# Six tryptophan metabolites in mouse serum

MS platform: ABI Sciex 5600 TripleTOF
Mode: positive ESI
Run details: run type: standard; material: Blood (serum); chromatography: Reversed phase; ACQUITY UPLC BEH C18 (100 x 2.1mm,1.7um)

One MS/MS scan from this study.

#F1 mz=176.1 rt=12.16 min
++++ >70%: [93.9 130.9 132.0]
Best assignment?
Reads as inorganic or metal-containing ion. A better scan would help confirm this.
